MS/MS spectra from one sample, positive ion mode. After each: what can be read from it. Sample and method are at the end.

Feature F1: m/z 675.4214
pic 59.0495 / 5 (C3H7O+)
pic 83.0464 / 3 (C3H8NaO+)
pic 119.0807 / 6
pic 133.0912 / 4
pic 135.0772 / 2 (C7H12NaO+)
pic 264.1461 / 6
pic 333.9306 / 2
pic 352.1435 / 1
pic 419.1969 / 1
pic 471.3580 / 2
pic 471.6583 / 1
pic 541.3507 / 7
pic 601.4225 / 3
pic 619.4356 / 2
pic 632.4290 / 1
pic 637.4918 / 3
pic 672.3585 / 1
pic 675.4242 / 100 (precursor)
Result: C40H60NaO7+; most likely C40H60O7 as [M+Na]+. No structure assigned. This scan alone may not settle the call. RT 3.2 min.

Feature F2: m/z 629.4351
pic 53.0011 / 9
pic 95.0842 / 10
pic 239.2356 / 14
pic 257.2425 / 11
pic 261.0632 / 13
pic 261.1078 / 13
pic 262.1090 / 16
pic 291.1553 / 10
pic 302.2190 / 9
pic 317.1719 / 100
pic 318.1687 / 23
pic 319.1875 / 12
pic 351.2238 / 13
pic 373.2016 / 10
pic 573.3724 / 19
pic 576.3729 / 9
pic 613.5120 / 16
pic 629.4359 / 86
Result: Neutral losses: C4H8 to 573.3724. No formula scored well. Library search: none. RT 3.3 min.

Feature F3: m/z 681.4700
pic 119.0857 / 78 (C9H11+)
pic 120.0906 / 6
pic 229.1168 / 1
pic 280.1209 / 1
pic 547.3994 / 1
pic 548.3976 / 1
pic 561.3672 / 1
pic 561.3982 / 1
pic 562.3864 / 1
pic 681.4733 / 100 (precursor)
Result: Best ion formula, uncertain: C35H70O10P+. RT 3.3 min.

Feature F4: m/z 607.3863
pic 152.0599 / 8
pic 155.1422 / 17 (C10H19O+)
pic 219.1196 / 11
pic 311.2898 / 7
pic 365.3084 / 17
pic 439.2039 / 31 (C26H32O4P+)
pic 451.3513 / 12
pic 495.2606 / 86 (C30H40O4P+)
pic 495.2940 / 22
pic 496.2703 / 30
pic 498.2692 / 10
pic 551.3253 / 100 (C34H48O4P+ (C4H8 lost))
pic 552.3280 / 65
pic 553.3262 / 32
pic 557.3896 / 9
pic 563.5433 / 17
pic 564.4371 / 12
pic 607.3848 / 76 (precursor)
Result: C38H56O4P+; most likely C38H55O4P as [M+H]+. No structure assigned. RT 3.5 min.
Possible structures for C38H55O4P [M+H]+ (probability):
  CC(C)(C)c1ccc(OP(=O)(Oc2ccc(C(C)(C)C)cc2C(C)(C)C)Oc2ccc(C(C)(C)C)cc2C(C)(C)C)cc1 (in silico): 0.17
  (2-tert-butylphenyl) bis(2,4-ditert-butylphenyl) phosphate, CC(C)(C)c1ccc(OP(=O)(Oc2ccccc2C(C)(C)C)Oc2ccc(C(C)(C)C)cc2C(C)(C)C)c(C(C)(C)C)c1: 0.03
  other: 0.80

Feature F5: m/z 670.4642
pic 57.0672 / 3
pic 87.0410 / 6
pic 111.0422 / 4
pic 119.0338 / 2
pic 119.0841 / 51 (C9H11+)
pic 120.0892 / 5
pic 131.0639 / 4
pic 133.0633 / 4
pic 142.0977 / 2
pic 500.8191 / 4
pic 519.3597 / 3
pic 520.3597 / 6 (C30H50NO6+)
pic 534.3547 / 3
pic 635.4338 / 3
pic 653.4376 / 100 (C40H61O7+ (NH3 lost))
pic 654.4406 / 60 (C39H60NO7+ (CH4 lost))
pic 655.4448 / 9
pic 670.4630 / 20 (precursor)
Result: Best ion formula, uncertain: C40H64NO7+. This scan alone may not settle the call. RT 3.2 min.

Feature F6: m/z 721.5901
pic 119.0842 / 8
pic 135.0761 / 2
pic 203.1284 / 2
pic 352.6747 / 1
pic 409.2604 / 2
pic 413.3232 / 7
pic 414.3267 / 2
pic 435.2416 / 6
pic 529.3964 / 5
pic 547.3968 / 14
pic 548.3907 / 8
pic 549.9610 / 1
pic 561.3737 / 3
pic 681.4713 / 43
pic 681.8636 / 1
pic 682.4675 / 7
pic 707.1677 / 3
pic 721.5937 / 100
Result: Best ion formula, uncertain: C51H77O2+. This scan alone may not settle the call. RT 3.3 min.

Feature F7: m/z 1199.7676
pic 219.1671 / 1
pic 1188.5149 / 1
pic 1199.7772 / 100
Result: Best ion formula, uncertain: C73H108NaO12+. This scan alone may not settle the call. RT 3.4 min.

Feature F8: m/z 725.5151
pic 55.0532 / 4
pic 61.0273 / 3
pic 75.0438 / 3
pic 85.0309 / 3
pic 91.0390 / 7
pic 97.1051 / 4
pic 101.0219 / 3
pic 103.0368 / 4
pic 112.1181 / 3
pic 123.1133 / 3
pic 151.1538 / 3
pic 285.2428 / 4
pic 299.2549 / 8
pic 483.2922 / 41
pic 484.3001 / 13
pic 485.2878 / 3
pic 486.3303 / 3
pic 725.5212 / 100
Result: Fragments with one fitting formula: 75.0438 C3H7O2+, 61.0273 C2H5O2+, 55.0532 C4H7+. No formula scored well. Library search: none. RT 3.4 min.

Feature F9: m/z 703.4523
pic 83.0471 / 2 (C3H8NaO+)
pic 107.0076 / 1
pic 120.0893 / 2
pic 135.0849 / 1
pic 219.1673 / 1
pic 249.1858 / 2 (C16H25O2+)
pic 263.1246 / 5
pic 341.2999 / 1
pic 356.2223 / 1
pic 361.0761 / 2
pic 477.3141 / 1 (C26H46NaO6+)
pic 526.3625 / 1
pic 569.3801 / 4
pic 570.3865 / 3
pic 570.4277 / 2
pic 613.2291 / 1
pic 613.5454 / 2
pic 703.4524 / 100 (precursor)
Result: C42H64NaO7+; most likely C42H64O7 as [M+Na]+. No structure assigned. This scan alone may not settle the call. RT 3.3 min.
Possible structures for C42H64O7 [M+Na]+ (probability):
  CCCCCCCCCCCCCCCCCC(=O)OCC(O)C1OC(c2ccc(C)c(C)c2)OC2COC(c3ccc(C)c(C)c3)OC21: 0.35
  other: 0.65

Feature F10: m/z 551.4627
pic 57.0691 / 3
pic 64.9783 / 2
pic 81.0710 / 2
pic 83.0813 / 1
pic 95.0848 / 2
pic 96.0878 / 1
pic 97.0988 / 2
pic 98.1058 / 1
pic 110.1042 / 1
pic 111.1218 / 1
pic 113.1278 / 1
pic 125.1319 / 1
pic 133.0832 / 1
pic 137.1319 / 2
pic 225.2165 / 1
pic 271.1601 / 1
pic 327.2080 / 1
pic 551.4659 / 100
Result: Fragments with one fitting formula: 125.1319 C9H17+, 81.0710 C6H9+, 57.0691 C4H9+. No formula scored well. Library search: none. RT 3.6 min.

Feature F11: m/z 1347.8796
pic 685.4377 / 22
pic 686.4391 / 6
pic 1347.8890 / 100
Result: The ion is C84H126NaO8P2+. This ion alone may not settle the call. RT 3.7 min.

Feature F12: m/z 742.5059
pic 57.0352 / 42
pic 125.0948 / 100 (C8H13O+)
pic 126.1015 / 43
pic 127.1166 / 28
pic 149.0938 / 99
pic 151.1117 / 37 (C10H15O+)
pic 153.1258 / 36 (C10H17O+)
pic 167.1064 / 36 (C10H15O2+)
pic 172.0982 / 28
pic 189.1253 / 31 (C13H17O+)
pic 207.1382 / 49 (C13H19O2+)
pic 235.1682 / 32 (C15H23O2+)
pic 263.1615 / 45 (C16H23O3+)
pic 265.1793 / 55 (C16H25O3+)
pic 321.2032 / 41 (C19H29O4+)
pic 489.2386 / 55
pic 676.4384 / 30 (C38H62NO9+ (C2H10O2 lost))
pic 688.3256 / 35
Result: Best ion formula, uncertain: C40H72NO11+. RT 3.2 min.

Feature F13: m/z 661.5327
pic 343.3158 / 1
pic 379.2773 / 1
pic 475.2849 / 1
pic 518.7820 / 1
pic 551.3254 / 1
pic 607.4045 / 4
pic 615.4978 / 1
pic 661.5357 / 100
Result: Best ion formula, uncertain: C39H74NaO6+. This scan alone may not settle the call. RT 3.6 min.

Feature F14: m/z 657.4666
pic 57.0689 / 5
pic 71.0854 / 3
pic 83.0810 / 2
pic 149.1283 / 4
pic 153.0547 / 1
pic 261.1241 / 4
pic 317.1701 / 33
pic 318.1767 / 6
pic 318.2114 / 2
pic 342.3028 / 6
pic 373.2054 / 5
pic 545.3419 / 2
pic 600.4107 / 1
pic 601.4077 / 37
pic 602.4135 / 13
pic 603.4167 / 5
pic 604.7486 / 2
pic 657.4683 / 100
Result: Neutral losses: C4H8 to 601.4077. Fragments with one fitting formula: 71.0854 C5H11+, 57.0689 C4H9+. No formula scored well. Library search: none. RT 3.4 min.

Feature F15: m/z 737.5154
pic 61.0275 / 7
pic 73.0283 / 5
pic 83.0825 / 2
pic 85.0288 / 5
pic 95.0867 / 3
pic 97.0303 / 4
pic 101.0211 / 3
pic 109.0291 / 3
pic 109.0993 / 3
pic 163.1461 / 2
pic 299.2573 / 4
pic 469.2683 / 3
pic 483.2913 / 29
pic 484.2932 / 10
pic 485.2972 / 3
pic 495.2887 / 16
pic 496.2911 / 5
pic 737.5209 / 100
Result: Fragments with one fitting formula: 95.0867 C7H11+, 85.0288 C4H5O2+, 73.0283 C3H5O2+, 61.0275 C2H5O2+. No formula scored well. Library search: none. RT 3.3 min.

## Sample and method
Sample origin: Antarctic bacteria
Instrument: Agilent QTOF
Treatment: sodium nitroprusside (SNP)
Project: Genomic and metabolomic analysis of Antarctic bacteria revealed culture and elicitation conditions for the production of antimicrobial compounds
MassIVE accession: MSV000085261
